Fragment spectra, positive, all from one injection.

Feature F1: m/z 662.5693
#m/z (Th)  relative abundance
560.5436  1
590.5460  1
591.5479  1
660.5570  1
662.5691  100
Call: The ion is C39H77NNaO5+. This ion alone may not settle the call. Observed at 11.0 min.

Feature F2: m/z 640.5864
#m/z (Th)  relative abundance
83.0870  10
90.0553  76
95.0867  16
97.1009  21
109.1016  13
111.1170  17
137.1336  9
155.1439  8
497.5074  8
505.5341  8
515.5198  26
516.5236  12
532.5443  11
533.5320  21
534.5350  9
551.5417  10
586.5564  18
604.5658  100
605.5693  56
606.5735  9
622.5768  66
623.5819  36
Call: Tentatively the lipid FA 36:0;O2 amide of beta-alanine (C39H77NO5, [M+H]+). Estimated probability 0.51. Observed at 11.0 min.
Annotated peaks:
  622.5768 C39H76NO4+ (H2O lost)
  604.5658 C39H74NO3+ (2 H2O lost)
  586.5564 C39H72NO2+ (3 H2O lost)
  551.5417 C36H71O3+ (C3H7NO2 lost)
  533.5320 C36H69O2+
  532.5443 C36H70NO+
  515.5198 C36H67O+
  505.5341 C35H69O+
  497.5074 C36H65+
  155.1439 C10H19O+
  137.1336 C10H17+
  111.1170 C8H15+
  109.1016 C8H13+
  97.1009 C7H13+
  90.0553 C3H8NO2+

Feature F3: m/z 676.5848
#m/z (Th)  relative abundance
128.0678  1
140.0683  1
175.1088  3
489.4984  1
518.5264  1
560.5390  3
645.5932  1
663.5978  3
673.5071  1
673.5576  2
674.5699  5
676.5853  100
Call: The ion is C40H79NNaO5+. This ion alone may not settle the call. Observed at 11.2 min.

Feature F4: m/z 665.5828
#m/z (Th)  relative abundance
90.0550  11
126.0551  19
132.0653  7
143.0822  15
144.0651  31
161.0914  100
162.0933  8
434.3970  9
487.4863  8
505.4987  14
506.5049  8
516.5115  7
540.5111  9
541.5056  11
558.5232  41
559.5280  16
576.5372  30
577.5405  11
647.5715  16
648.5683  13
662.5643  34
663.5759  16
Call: Tentative composition C40H77N2O5+. Estimated probability 0.69. Observed at 11.2 min.
Annotated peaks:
  647.5715 C40H75N2O4+ (H2O lost)
  576.5372 C37H70NO3+ (C3H7NO2 lost)
  558.5232 C37H68NO2+
  505.4987 C34H65O2+
  161.0914 C6H13N2O3+
  144.0651 C6H10NO3+
  143.0822 C6H11N2O2+
  132.0653 C5H10NO3+
  126.0551 C6H8NO2+
  90.0550 C3H8NO2+

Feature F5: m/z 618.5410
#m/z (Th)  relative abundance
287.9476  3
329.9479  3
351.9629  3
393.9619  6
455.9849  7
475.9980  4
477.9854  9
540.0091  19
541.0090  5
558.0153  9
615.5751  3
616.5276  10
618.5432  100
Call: Reads as inorganic or metal-containing ion. Estimated probability 0.65. Observed at 11.3 min.

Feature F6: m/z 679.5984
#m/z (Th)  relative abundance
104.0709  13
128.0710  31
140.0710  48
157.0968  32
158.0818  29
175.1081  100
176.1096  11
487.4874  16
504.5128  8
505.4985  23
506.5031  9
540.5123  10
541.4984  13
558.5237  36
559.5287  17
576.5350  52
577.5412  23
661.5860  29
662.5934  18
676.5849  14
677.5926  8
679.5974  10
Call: Mass differences fit H2O to 661.5860. Ranked ion formulas (unconfirmed): C41H79N2O5+ (score 0.86, explains 83%). If right, neutral C41H78N2O5, [M+H]+. Assuming C41H79N2O5+: fragments: 661.5860 C41H77N2O4+, 576.5350 C37H70NO3+, 558.5237 C37H68NO2+, 505.4985 C34H65O2+, 504.5128 C34H66NO+, 487.4874 C34H63O+, 175.1081 C7H15N2O3+, 158.0818 C7H12NO3+, 157.0968 C7H13N2O2+, 140.0710 C7H10NO2+, 128.0710 C6H10NO2+, 104.0709 C4H10NO2+. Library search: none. Observed at 11.4 min.

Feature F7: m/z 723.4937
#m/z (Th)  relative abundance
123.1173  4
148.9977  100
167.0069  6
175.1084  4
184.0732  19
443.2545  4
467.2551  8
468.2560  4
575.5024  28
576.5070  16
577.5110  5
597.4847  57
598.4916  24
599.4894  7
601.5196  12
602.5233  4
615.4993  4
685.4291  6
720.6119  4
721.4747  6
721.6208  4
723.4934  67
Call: Tentatively CCCCCC=CCC=CCCCCCCCC(=O)OCC(COP(=O)(O)OCC)OC(=O)CCCCCCCCCCCCCCC or a related isomer (C39H73O8P, [M+Na]+). Likely class: Glycerophospholipids. Estimated probability 0.53. Observed at 11.4 min.
Annotated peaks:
  723.4934 precursor
  601.5196 C37H70NaO4+
  598.4916 C37H67NaO4+•
  467.2551 C23H41NaO6P+
  184.0732 C9H12O4+•
  148.9977 C2H7NaO4P+
Ranked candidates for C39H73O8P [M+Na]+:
  1-palmitoyl-2-linoleoyl-glycero-3-phosphoethanol, CCCCCC=CCC=CCCCCCCCC(=O)OC(COC(=O)CCCCCCCCCCCCCCC)COP(=O)(O)OCC (30%)
  CCCCCC=CCC=CCCCCCCCC(=O)OCC(COP(=O)(O)OCC)OC(=O)CCCCCCCCCCCCCCC (20%)
  CCCCCC=CCC=CCCCCCCCC(=O)OC(COC(=O)C(C)CCCCCCCCCCCCC)COP(=O)(O)OCC (4%)
  other (46%)

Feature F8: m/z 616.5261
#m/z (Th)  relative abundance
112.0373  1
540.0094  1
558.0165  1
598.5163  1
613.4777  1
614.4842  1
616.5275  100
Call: The ion is C37H71NNaO4+. This ion alone may not settle the call. Observed at 11.5 min.

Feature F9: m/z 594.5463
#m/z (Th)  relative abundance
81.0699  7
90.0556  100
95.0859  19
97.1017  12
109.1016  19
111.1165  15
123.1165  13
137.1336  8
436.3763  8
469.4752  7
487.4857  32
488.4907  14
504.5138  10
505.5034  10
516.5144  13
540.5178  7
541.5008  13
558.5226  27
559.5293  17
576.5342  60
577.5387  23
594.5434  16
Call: Tentatively the lipid FA 34:1;O amide of beta-alanine (C37H71NO4, [M+H]+). Estimated probability 0.51. Observed at 11.5 min.
Annotated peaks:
  594.5434 precursor
  576.5342 C37H70NO3+ (H2O lost)
  558.5226 C37H68NO2+ (2 H2O lost)
  541.5008 C37H65O2+ (2 H2O + NH3 lost)
  516.5144 C35H66NO+ (C2H6O3 lost)
  504.5138 C34H66NO+ (C3H6O3 lost)
  487.4857 C34H63O+
  469.4752 C34H61+
  137.1336 C10H17+
  123.1165 C9H15+
  111.1165 C8H15+
  109.1016 C8H13+
  97.1017 C7H13+
  95.0859 C7H11+
  90.0556 C3H8NO2+
  81.0699 C6H9+

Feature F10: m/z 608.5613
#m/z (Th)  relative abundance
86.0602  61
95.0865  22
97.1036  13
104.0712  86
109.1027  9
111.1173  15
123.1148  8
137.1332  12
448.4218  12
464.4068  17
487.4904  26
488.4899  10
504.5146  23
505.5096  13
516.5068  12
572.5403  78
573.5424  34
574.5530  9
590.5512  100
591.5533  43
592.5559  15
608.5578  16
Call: Ion C38H74NO4+, likely [M+H]+ of C38H73NO4; structure open. This scan alone may not settle the call. Estimated probability 0.71. Observed at 11.7 min.
Annotated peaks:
  608.5578 precursor
  590.5512 C38H72NO3+ (H2O lost)
  572.5403 C38H70NO2+ (2 H2O lost)
  504.5146 C34H66NO+
  137.1332 C10H17+
  111.1173 C8H15+
  104.0712 C4H10NO2+
  95.0865 C7H11+
  86.0602 C4H8NO+

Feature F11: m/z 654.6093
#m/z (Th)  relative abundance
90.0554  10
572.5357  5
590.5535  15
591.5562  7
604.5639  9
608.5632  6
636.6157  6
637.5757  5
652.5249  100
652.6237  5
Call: Reads as inorganic or metal-containing ion. Estimated probability 0.65. Observed at 11.9 min.

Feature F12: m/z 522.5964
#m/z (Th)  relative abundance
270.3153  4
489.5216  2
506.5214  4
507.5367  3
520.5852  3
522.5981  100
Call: The ion is C36H76N+. Observed at 12.0 min.

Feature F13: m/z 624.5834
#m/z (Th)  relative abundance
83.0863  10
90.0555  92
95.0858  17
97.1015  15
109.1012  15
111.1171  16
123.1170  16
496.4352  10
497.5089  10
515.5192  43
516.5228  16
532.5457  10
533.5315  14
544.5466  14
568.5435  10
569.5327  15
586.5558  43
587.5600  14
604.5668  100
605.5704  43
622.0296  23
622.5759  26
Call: Fragments with one fitting formula: 123.1170 C9H15+, 111.1171 C8H15+, 109.1012 C8H13+, 97.1015 C7H13+, 95.0858 C7H11+, 90.0555 C3H8NO2+, 83.0863 C6H11+. No formula scored well. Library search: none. Observed at 12.3 min.

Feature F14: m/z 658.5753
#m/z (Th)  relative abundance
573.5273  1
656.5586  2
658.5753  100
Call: The ion is C40H77NNaO4+. This ion alone may not settle the call. Observed at 12.4 min.

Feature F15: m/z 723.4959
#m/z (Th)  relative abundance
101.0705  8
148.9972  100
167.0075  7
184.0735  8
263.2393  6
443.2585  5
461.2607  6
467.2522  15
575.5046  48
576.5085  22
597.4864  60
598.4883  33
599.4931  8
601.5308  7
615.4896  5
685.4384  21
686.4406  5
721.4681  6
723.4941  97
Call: Tentatively CCCCCC=CCC=CCCCCCCCC(=O)OCC(COP(=O)(O)OCC)OC(=O)CCCCCCCCCCCCCCC or a related isomer (C39H73O8P, [M+Na]+). Estimated probability 0.53. Observed at 12.4 min.
Annotated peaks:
  723.4941 precursor
  615.4896 C37H69NaO3P+
  575.5046 C37H67O4+
  467.2522 C23H41NaO6P+
  443.2585 C23H40O6P+
  167.0075 C2H9NaO5P+
  148.9972 C2H7NaO4P+
Ranked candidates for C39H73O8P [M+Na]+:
  1-palmitoyl-2-linoleoyl-glycero-3-phosphoethanol, CCCCCC=CCC=CCCCCCCCC(=O)OC(COC(=O)CCCCCCCCCCCCCCC)COP(=O)(O)OCC (30%)
  CCCCCC=CCC=CCCCCCCCC(=O)OCC(COP(=O)(O)OCC)OC(=O)CCCCCCCCCCCCCCC (20%)
  CCCCCC=CCC=CCCCCCCCC(=O)OC(COC(=O)C(C)CCCCCCCCCCCCC)COP(=O)(O)OCC (4%)
  other (46%)

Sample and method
Source given for the study: food metagenome
MS platform: maXis
Run details: method: C18 RP-UHPLC, positive mode LC-MS/MS, Bruker maXis Impact; extract: ethanol; food description: green lentils uncooked; material: Lentils_dry_cooked_NS_as_to_fat_added_in_cooking
Study: GFOP - Food - Plate22 grain complex
